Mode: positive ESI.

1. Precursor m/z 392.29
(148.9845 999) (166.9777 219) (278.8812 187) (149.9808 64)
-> Reads as siloxane background ion. A better scan would help confirm this. Confidence 0.93. RT = 3.6 min

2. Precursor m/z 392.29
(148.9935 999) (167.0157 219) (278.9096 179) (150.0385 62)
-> Reads as siloxane background ion. A better scan would help confirm this. Confidence 0.93. RT = 3.7 min

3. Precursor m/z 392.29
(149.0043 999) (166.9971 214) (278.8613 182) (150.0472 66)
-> Reads as siloxane background ion. A better scan would help confirm this. Confidence 0.93. RT = 3.6 min

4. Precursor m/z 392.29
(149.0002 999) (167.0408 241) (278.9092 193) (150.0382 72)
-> Reads as siloxane background ion. A better scan would help confirm this. Confidence 0.93. RT = 3.6 min

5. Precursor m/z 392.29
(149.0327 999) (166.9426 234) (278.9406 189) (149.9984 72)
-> Reads as siloxane background ion. A better scan would help confirm this. Confidence 0.93. RT = 3.6 min

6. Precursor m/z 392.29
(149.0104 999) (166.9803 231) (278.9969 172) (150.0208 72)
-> Reads as siloxane background ion. A better scan would help confirm this. Confidence 0.93. RT = 3.5 min

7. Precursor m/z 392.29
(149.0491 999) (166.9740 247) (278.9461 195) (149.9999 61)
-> Reads as siloxane background ion. A better scan would help confirm this. Confidence 0.93. RT = 3.6 min

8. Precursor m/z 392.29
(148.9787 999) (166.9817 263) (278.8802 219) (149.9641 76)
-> Reads as siloxane background ion. A better scan would help confirm this. Confidence 0.93. RT = 3.5 min

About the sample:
Organism: Thalassiosira pseudonana
Acquired on: Thermo Scientific LTQ FT Ultra
Study design: The study characterizes dissolved organic matter produced by the diatom Thalassiosira pseudonana using untargeted metabolomics. It profiles both intracellular (endo) and extracellular (exo) metabolites.
Method: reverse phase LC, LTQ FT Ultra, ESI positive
Extract: 90:10 water:acetonitrile
Dataset: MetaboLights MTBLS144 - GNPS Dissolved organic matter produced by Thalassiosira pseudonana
